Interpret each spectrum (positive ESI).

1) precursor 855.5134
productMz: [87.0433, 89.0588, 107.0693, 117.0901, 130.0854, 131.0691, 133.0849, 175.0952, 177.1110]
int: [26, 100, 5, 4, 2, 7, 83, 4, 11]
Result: Tentative composition C38H79O20+. Confidence 0.54. Elutes at 4.9 min.
Annotated peaks: m/z 87.0433 C4H7O2+; m/z 89.0588 C4H9O2+; m/z 107.0693 C4H11O3+; m/z 131.0691 C6H11O3+; m/z 133.0849 C6H13O3+
Chance of each structure for C38H78O20 [M+H]+: OCCOCCOCCOCCOCCOCCOCCOCCOCCOCCOCCOCCOCCOCCOCCOCCOCCOCCOCCO, p=0.39; none of these, p=0.61

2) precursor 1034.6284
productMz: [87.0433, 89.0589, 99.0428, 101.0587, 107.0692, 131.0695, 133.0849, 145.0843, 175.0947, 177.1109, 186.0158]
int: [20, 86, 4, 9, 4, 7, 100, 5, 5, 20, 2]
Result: Ion C45H96NO24+, likely [M+NH4]+ of C45H92O24; structure open. Confidence 0.76. Elutes at 4.9 min.
Annotated peaks: m/z 87.0433 C4H7O2+; m/z 89.0589 C4H9O2+; m/z 99.0428 C5H7O2+; m/z 101.0587 C5H9O2+; m/z 107.0692 C4H11O3+; m/z 131.0695 C6H11O3+; m/z 133.0849 C6H13O3+; m/z 145.0843 C7H13O3+; m/z 175.0947 C8H15O4+
Chance of each structure for C45H92O24 [M+NH4]+: OCCOCCOCCOCCOCCOCCOCCOCC(COCCOCCOCCOCCOCCOCCOCCO)OCCOCCOCCOCCOCCOCCOCCO, p=0.50; none of these, p=0.50

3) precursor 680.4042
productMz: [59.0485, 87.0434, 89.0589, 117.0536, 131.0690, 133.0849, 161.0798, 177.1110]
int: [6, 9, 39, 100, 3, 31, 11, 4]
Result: Tentatively COC(=O)COCCOCCOCCOCCOCCOCCOCCOCCOCCOCCOCCOCCOCCO (C29H58O16, [M+NH4]+). Class: Carboxylic acids and derivatives. Confidence 0.69. Elutes at 4.9 min.
Annotated peaks: m/z 59.0485 C3H7O+; m/z 87.0434 C4H7O2+; m/z 89.0589 C4H9O2+; m/z 117.0536 C5H9O3+; m/z 133.0849 C6H13O3+; m/z 161.0798 C7H13O4+
Chance of each structure for C29H58O16 [M+NH4]+: COC(=O)COCCOCCOCCOCCOCCOCCOCCOCCOCCOCCOCCOCCOCCO, p=0.69; O=C(O)CCOCCOCCOCCOCCOCCOCCOCCOCCOCCOCCOCCOCCOCCO, p=0.03; none of these, p=0.28

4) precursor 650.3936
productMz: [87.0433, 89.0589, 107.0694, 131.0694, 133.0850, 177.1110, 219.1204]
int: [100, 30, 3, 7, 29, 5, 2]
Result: [M+NH4]+ of C28H56O15, probably CC(=O)OCCOCCOCCOCCOCCOCCOCCOCCOCCOCCOCCOCCOCCO. Class: Carboxylic acids and derivatives. Confidence 0.75. Elutes at 4.9 min.
Annotated peaks: m/z 87.0433 C4H7O2+; m/z 89.0589 C4H9O2+; m/z 131.0694 C6H11O3+; m/z 133.0850 C6H13O3+
Chance of each structure for C28H56O15 [M+NH4]+: CC(=O)OCCOCCOCCOCCOCCOCCOCCOCCOCCOCCOCCOCCOCCO, p=0.75; none of these, p=0.25

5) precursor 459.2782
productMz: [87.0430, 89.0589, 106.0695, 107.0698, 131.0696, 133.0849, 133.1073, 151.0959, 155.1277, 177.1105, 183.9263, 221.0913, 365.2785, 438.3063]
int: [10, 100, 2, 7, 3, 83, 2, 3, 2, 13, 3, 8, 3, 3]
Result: [M+H]+ of C20H42O11, probably decaethylene glycol, OCCOCCOCCOCCOCCOCCOCCOCCOCCOCCO. Confidence 0.70. Elutes at 4.9 min.
Annotated peaks: m/z 87.0430 C4H7O2+; m/z 89.0589 C4H9O2+ from *CCOCCO; m/z 107.0698 C4H11O3+ from *OCCOCCO; m/z 133.0849 C6H13O3+ from *CCOCCOCCO
Chance of each structure for C20H42O11 [M+H]+: decaethylene glycol, OCCOCCOCCOCCOCCOCCOCCOCCOCCOCCO, p=0.70; none of these, p=0.30

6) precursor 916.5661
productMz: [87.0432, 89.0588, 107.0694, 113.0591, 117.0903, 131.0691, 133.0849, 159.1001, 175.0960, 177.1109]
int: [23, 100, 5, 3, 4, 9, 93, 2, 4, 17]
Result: [M+NH4]+ of C40H82O21, probably OCCOCCOCCOCCOCCOCCOCCOCCOCCOCCOCCOCCOCCOCCOCCOCCOCCOCCOCCOCCO. Confidence 0.77. Elutes at 5.0 min.
Annotated peaks: m/z 87.0432 C4H7O2+; m/z 89.0588 C4H9O2+ from *CCOCCO; m/z 107.0694 C4H11O3+ from *OCCOCCO; m/z 131.0691 C6H11O3+; m/z 133.0849 C6H13O3+ from *CCOCCOCCO
Chance of each structure for C40H82O21 [M+NH4]+: OCCOCCOCCOCCOCCOCCOCCOCCOCCOCCOCCOCCOCCOCCOCCOCCOCCOCCOCCOCCO, p=0.77; none of these, p=0.23

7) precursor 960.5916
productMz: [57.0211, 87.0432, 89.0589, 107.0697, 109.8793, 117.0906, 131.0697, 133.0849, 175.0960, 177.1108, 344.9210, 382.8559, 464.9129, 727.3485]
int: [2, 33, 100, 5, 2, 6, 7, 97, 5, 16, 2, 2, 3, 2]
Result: [M+NH4]+ of C42H86O22, probably OCCOCCOCCOCCOCCOCCOCCOCCOCCOCCOCCOCCOCCOCCOCCOCCOCCOCCOCCOCCOCCO. Confidence 0.77. Elutes at 5.0 min.
Annotated peaks: m/z 87.0432 C4H7O2+; m/z 89.0589 C4H9O2+ from *CCOCCO; m/z 107.0697 C4H11O3+ from *OCCOCCO; m/z 117.0906 C6H13O2+; m/z 131.0697 C6H11O3+; m/z 133.0849 C6H13O3+ from *CCOCCOCCO; m/z 175.0960 C8H15O4+
Chance of each structure for C42H86O22 [M+NH4]+: OCCOCCOCCOCCOCCOCCOCCOCCOCCOCCOCCOCCOCCOCCOCCOCCOCCOCCOCCOCCOCCO, p=0.77; none of these, p=0.23

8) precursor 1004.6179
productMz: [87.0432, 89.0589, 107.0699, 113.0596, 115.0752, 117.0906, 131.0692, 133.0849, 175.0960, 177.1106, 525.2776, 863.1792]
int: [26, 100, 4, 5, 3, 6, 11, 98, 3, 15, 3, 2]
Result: [M+NH4]+ of C44H90O23, probably OCCOCCOCCOCCOCCOCCOCCOCCOCCOCCOCCOCCOCCOCCOCCOCCOCCOCCOCCOCCOCCOCCO. Confidence 0.74. Elutes at 5.1 min.
Annotated peaks: m/z 87.0432 C4H7O2+; m/z 89.0589 C4H9O2+ from *CCOCCO; m/z 107.0699 C4H11O3+ from *OCCOCCO; m/z 113.0596 C6H9O2+; m/z 117.0906 C6H13O2+; m/z 131.0692 C6H11O3+; m/z 133.0849 C6H13O3+ from *CCOCCOCCO
Chance of each structure for C44H90O23 [M+NH4]+: OCCOCCOCCOCCOCCOCCOCCOCCOCCOCCOCCOCCOCCOCCOCCOCCOCCOCCOCCOCCOCCOCCO, p=0.74; none of these, p=0.26

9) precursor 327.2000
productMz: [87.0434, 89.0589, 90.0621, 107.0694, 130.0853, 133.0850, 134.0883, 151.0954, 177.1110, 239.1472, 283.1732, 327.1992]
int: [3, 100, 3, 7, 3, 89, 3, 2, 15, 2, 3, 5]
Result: Likely heptaethylene glycol, OCCOCCOCCOCCOCCOCCOCCO or a close isomer (C14H30O8, [M+H]+). Confidence 0.80. Elutes at 5.2 min.
Annotated peaks: m/z 89.0589 C4H9O2+; m/z 107.0694 C4H11O3+; m/z 133.0850 C6H13O3+; m/z 327.1992 C14H31O8+ (precursor)
Chance of each structure for C14H30O8 [M+H]+: heptaethylene glycol, OCCOCCOCCOCCOCCOCCOCCO, p=0.43; none of these, p=0.57

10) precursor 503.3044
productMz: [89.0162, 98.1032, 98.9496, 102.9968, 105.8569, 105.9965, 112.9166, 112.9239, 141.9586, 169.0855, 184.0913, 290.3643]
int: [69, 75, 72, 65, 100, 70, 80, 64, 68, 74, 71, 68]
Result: The ion is C22H47O12+. A better scan would help confirm this. Elutes at 5.2 min.

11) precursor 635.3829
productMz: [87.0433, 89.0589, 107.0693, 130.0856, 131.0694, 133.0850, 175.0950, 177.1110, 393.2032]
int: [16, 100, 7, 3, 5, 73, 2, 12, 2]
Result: Likely HO-PEG14-OH, OCCOCCOCCOCCOCCOCCOCCOCCOCCOCCOCCOCCOCCOCCO or a close isomer (C28H58O15, [M+H]+). Confidence 0.81. Elutes at 5.3 min.
Annotated peaks: m/z 87.0433 C4H7O2+; m/z 89.0589 C4H9O2+; m/z 107.0693 C4H11O3+; m/z 131.0694 C6H11O3+; m/z 133.0850 C6H13O3+
Chance of each structure for C28H58O15 [M+H]+: HO-PEG14-OH, OCCOCCOCCOCCOCCOCCOCCOCCOCCOCCOCCOCCOCCOCCO, p=0.42; none of these, p=0.58

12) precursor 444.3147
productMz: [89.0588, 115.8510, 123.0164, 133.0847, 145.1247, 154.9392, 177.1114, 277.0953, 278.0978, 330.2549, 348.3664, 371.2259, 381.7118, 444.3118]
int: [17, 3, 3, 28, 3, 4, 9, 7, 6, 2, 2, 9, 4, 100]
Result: Small ions: 133.0847 C6H13O3+, 89.0588 C4H9O2+. Commonly read as 133.0847 (polyethylene glycol unit), 89.0588 (polyethylene glycol unit), though other structures fit. No confident formula. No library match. Elutes at 5.3 min.

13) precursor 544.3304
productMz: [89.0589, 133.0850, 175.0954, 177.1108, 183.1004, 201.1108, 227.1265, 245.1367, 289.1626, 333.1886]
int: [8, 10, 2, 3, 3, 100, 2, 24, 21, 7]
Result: Tentatively O=C(CCCCCCC(=O)OCCOCCOCCOCCO)OCCOCCOCCOCCO (C24H46O12, [M+NH4]+). Confidence 0.61. Elutes at 5.4 min.
Annotated peaks: m/z 89.0589 C4H9O2+; m/z 133.0850 C6H13O3+; m/z 201.1108 C10H17O4+; m/z 245.1367 C12H21O5+; m/z 289.1626 C14H25O6+
Chance of each structure for C24H46O12 [M+NH4]+: O=C(CCCCCCC(=O)OCCOCCOCCOCCO)OCCOCCOCCOCCO, p=0.61; none of these, p=0.39

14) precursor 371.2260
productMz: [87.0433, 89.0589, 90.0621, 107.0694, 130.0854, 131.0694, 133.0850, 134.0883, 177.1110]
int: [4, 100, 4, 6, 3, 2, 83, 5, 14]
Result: Tentatively Octaethylene glycol, OCCOCCOCCOCCOCCOCCOCCOCCO (C16H34O9, [M+H]+). Confidence 0.57. Elutes at 5.5 min.
Annotated peaks: m/z 89.0589 C4H9O2+; m/z 107.0694 C4H11O3+; m/z 133.0850 C6H13O3+
Chance of each structure for C16H34O9 [M+H]+: Octaethylene glycol, OCCOCCOCCOCCOCCOCCOCCOCCO, p=0.57; none of these, p=0.43

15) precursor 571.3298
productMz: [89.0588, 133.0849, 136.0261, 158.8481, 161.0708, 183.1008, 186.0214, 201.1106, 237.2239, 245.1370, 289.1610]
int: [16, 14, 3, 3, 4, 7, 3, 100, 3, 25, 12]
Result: Tentative composition C26H51O13+. Confidence 0.84. Elutes at 5.5 min.
Annotated peaks: m/z 89.0588 C4H9O2+; m/z 133.0849 C6H13O3+; m/z 183.1008 C10H15O3+; m/z 201.1106 C10H17O4+; m/z 245.1370 C12H21O5+

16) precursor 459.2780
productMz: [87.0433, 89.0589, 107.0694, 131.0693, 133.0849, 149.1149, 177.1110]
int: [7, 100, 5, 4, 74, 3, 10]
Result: [M+H]+ of C20H42O11, probably decaethylene glycol, OCCOCCOCCOCCOCCOCCOCCOCCOCCOCCO. Confidence 0.71. Elutes at 5.5 min.
Annotated peaks: m/z 87.0433 C4H7O2+; m/z 89.0589 C4H9O2+ from *CCOCCO; m/z 107.0694 C4H11O3+ from *OCCOCCO; m/z 131.0693 C6H11O3+; m/z 133.0849 C6H13O3+ from *CCOCCOCCO
Chance of each structure for C20H42O11 [M+H]+: decaethylene glycol, OCCOCCOCCOCCOCCOCCOCCOCCOCCOCCO, p=0.71; none of these, p=0.29

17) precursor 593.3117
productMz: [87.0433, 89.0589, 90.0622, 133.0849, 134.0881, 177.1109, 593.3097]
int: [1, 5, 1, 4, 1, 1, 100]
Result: Ion C26H50NaO13+, likely [M+Na]+ of C26H50O13; structure open. Another ion of the same compound would help confirm this. Confidence 0.88. Elutes at 5.6 min.
Annotated peaks: m/z 87.0433 C4H7O2+; m/z 89.0589 C4H9O2+; m/z 133.0849 C6H13O3+; m/z 593.3097 C26H50NaO13+ (precursor)

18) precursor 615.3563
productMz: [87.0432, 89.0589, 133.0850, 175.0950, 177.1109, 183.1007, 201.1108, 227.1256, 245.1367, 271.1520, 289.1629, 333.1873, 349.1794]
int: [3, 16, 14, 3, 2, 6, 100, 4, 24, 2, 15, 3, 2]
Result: Ion C28H55O14+, likely [M+H]+ of C28H54O14; structure open. Confidence 0.88. Elutes at 5.6 min.
Annotated peaks: m/z 89.0589 C4H9O2+; m/z 133.0850 C6H13O3+; m/z 183.1007 C10H15O3+; m/z 201.1108 C10H17O4+; m/z 245.1367 C12H21O5+; m/z 289.1629 C14H25O6+
Chance of each structure for C28H54O14 [M+H]+: O=C(CCCCCCC(=O)OCCOCCOCCOCCOCCO)OCCOCCOCCOCCOCCO (in silico), p=0.09; O=C(O)CCCCCCC(=O)OCCOCCOCCOCCOCCOCCOCCOCCOCCOCCO (in silico), p=0.04; O=C(CCCCCCC(=O)OCCOCCOCCOCCOCCOCCO)OCCOCCOCCOCCO (in silico), p=0.03; none of these, p=0.84

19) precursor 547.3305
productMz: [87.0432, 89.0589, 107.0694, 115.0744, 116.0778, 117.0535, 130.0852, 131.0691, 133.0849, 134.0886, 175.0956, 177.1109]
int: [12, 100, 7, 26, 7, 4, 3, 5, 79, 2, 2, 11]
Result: [M+H]+ of C24H50O13, probably dodecaethylene glycol, OCCOCCOCCOCCOCCOCCOCCOCCOCCOCCOCCOCCO. Confidence 0.82. Elutes at 5.7 min.
Annotated peaks: m/z 87.0432 C4H7O2+; m/z 89.0589 C4H9O2+ from *CCOCCO; m/z 107.0694 C4H11O3+ from *OCCOCCO; m/z 115.0744 C6H11O2+; m/z 131.0691 C6H11O3+; m/z 133.0849 C6H13O3+ from *CCOCCOCCO
Chance of each structure for C24H50O13 [M+H]+: dodecaethylene glycol, OCCOCCOCCOCCOCCOCCOCCOCCOCCOCCOCCOCCO, p=0.82; none of these, p=0.18

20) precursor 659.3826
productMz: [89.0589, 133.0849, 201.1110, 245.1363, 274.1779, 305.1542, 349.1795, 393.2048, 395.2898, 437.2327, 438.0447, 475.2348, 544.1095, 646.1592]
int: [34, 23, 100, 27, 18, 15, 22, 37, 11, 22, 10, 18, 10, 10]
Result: Ion C30H59O15+, likely [M+H]+ of C30H58O15; structure open. A better scan would help confirm this. Confidence 0.83. Elutes at 5.7 min.
Annotated peaks: m/z 89.0589 C4H9O2+; m/z 133.0849 C6H13O3+; m/z 201.1110 C10H17O4+; m/z 245.1363 C12H21O5+; m/z 475.2348 C19H39O13+
Chance of each structure for C30H58O15 [M+H]+: O=C(O)CCCCCCC(=O)OCCOCCOCCOCCOCCOCCOCCOCCOCCOCCOCCO (in silico), p=0.06; O=C(CCCCCCC(=O)OCCOCCOCCOCCOCCOCCO)OCCOCCOCCOCCOCCO (in silico), p=0.04; none of these, p=0.90

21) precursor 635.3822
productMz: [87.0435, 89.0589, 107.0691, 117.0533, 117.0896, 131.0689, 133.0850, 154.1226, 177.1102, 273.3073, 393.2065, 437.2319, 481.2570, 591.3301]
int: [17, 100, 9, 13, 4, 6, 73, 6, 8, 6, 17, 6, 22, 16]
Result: Likely HO-PEG14-OH, OCCOCCOCCOCCOCCOCCOCCOCCOCCOCCOCCOCCOCCOCCO or a close isomer (C28H58O15, [M+H]+). Class: Organooxygen compounds. Confidence 0.77. Elutes at 5.8 min.
Annotated peaks: m/z 87.0435 C4H7O2+; m/z 89.0589 C4H9O2+; m/z 107.0691 C4H11O3+; m/z 117.0533 C5H9O3+; m/z 117.0896 C6H13O2+; m/z 131.0689 C6H11O3+; m/z 133.0850 C6H13O3+
Chance of each structure for C28H58O15 [M+H]+: HO-PEG14-OH, OCCOCCOCCOCCOCCOCCOCCOCCOCCOCCOCCOCCOCCOCCO, p=0.39; none of these, p=0.61

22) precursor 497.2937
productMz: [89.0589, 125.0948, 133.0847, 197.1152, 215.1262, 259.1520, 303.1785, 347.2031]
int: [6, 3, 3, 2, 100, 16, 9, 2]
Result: Ion C23H45O11+, likely [M+H]+ of C23H44O11; structure open. Confidence 0.86. Elutes at 5.8 min.
Annotated peaks: m/z 89.0589 C4H9O2+; m/z 215.1262 C11H19O4+; m/z 259.1520 C13H23O5+; m/z 303.1785 C15H27O6+
Chance of each structure for C23H44O11 [M+H]+: O=C(CCCCCCCC(=O)OCCOCCOCCOCCO)OCCOCCOCCO (in silico), p=0.08; O=C(O)CCCCCCCC(=O)OCCOCCOCCOCCOCCOCCOCCO (in silico), p=0.05; none of these, p=0.87

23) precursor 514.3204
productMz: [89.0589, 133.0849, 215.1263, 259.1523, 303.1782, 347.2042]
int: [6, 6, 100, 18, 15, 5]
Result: Ion C23H48NO11+, likely [M+NH4]+ of C23H44O11; structure open. Confidence 0.88. Elutes at 5.8 min.
Annotated peaks: m/z 89.0589 C4H9O2+; m/z 133.0849 C6H13O3+; m/z 215.1263 C11H19O4+; m/z 259.1523 C13H23O5+
Chance of each structure for C23H44O11 [M+NH4]+: O=C(O)CCCCCCCC(=O)OCCOCCOCCOCCOCCOCCOCCO (in silico), p=0.15; O=C(CCCCCCCC(=O)OCCOCCOCCOCCO)OCCOCCOCCO (in silico), p=0.07; none of these, p=0.78

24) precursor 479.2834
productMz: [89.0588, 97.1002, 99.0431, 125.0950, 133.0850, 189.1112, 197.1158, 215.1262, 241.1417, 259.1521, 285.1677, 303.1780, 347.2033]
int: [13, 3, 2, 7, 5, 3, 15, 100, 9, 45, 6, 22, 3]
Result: Ion C23H43O10+, likely [M+H]+ of C23H42O10; structure open. Confidence 0.89. Elutes at 5.8 min.
Annotated peaks: m/z 89.0588 C4H9O2+; m/z 125.0950 C8H13O+; m/z 133.0850 C6H13O3+; m/z 197.1158 C11H17O3+; m/z 215.1262 C11H19O4+; m/z 241.1417 C13H21O4+; m/z 259.1521 C13H23O5+; m/z 285.1677 C15H25O5+; m/z 303.1780 C15H27O6+
Chance of each structure for C23H42O10 [M+H]+: O=C1CCCCCCCC(=O)OCCOCCOCCOCCOCCOCCOCCO1 (in silico), p=0.22; none of these, p=0.78

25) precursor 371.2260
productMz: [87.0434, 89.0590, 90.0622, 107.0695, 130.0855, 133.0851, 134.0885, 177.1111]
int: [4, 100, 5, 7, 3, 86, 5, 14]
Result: Tentatively Octaethylene glycol, OCCOCCOCCOCCOCCOCCOCCOCCO (C16H34O9, [M+H]+). Class: Organooxygen compounds. Confidence 0.57. Elutes at 5.9 min.
Annotated peaks: m/z 87.0434 C4H7O2+; m/z 89.0590 C4H9O2+; m/z 107.0695 C4H11O3+; m/z 133.0851 C6H13O3+
Chance of each structure for C16H34O9 [M+H]+: Octaethylene glycol, OCCOCCOCCOCCOCCOCCOCCOCCO, p=0.57; none of these, p=0.43

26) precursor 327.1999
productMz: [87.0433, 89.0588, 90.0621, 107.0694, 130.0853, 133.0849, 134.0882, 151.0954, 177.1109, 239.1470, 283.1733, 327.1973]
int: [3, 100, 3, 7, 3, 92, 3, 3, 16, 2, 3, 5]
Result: Likely heptaethylene glycol, OCCOCCOCCOCCOCCOCCOCCO or a close isomer (C14H30O8, [M+H]+). Confidence 0.80. Elutes at 6.0 min.
Annotated peaks: m/z 89.0588 C4H9O2+; m/z 107.0694 C4H11O3+; m/z 133.0849 C6H13O3+; m/z 327.1973 C14H31O8+ (precursor)
Chance of each structure for C14H30O8 [M+H]+: heptaethylene glycol, OCCOCCOCCOCCOCCOCCOCCO, p=0.43; none of these, p=0.57

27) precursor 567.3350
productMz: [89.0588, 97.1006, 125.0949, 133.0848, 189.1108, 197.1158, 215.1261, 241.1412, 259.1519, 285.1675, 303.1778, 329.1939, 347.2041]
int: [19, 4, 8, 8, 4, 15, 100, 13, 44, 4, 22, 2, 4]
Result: Ion C27H51O12+, likely [M+H]+ of C27H50O12; structure open. Confidence 0.81. Elutes at 6.0 min.
Annotated peaks: m/z 89.0588 C4H9O2+; m/z 125.0949 C8H13O+; m/z 133.0848 C6H13O3+; m/z 197.1158 C11H17O3+; m/z 215.1261 C11H19O4+; m/z 241.1412 C13H21O4+; m/z 259.1519 C13H23O5+; m/z 285.1675 C15H25O5+; m/z 303.1778 C15H27O6+

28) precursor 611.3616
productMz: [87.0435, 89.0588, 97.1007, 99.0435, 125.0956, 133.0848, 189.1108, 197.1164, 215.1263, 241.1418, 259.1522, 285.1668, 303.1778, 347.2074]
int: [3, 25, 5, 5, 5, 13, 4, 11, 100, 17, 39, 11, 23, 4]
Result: Tentative composition C29H55O13+. Confidence 0.53. Elutes at 6.1 min.
Annotated peaks: m/z 89.0588 C4H9O2+; m/z 97.1007 C7H13+; m/z 99.0435 C5H7O2+; m/z 125.0956 C8H13O+; m/z 133.0848 C6H13O3+; m/z 197.1164 C11H17O3+; m/z 215.1263 C11H19O4+; m/z 241.1418 C13H21O4+; m/z 259.1522 C13H23O5+; m/z 285.1668 C15H25O5+; m/z 303.1778 C15H27O6+

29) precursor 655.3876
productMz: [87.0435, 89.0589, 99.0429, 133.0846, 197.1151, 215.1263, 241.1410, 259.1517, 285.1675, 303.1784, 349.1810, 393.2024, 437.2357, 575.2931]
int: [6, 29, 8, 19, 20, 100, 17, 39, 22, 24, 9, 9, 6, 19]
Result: Tentative composition C31H59O14+. Confidence 0.53. Elutes at 6.2 min.
Annotated peaks: m/z 87.0435 C4H7O2+; m/z 89.0589 C4H9O2+; m/z 99.0429 C5H7O2+; m/z 133.0846 C6H13O3+; m/z 197.1151 C11H17O3+; m/z 215.1263 C11H19O4+; m/z 241.1410 C13H21O4+; m/z 259.1517 C13H23O5+; m/z 285.1675 C15H25O5+; m/z 303.1784 C15H27O6+; m/z 437.2357 C20H37O10+

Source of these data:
Source given for the study: environmental samples
MS platform: LTQ Orbitrap Elite
Study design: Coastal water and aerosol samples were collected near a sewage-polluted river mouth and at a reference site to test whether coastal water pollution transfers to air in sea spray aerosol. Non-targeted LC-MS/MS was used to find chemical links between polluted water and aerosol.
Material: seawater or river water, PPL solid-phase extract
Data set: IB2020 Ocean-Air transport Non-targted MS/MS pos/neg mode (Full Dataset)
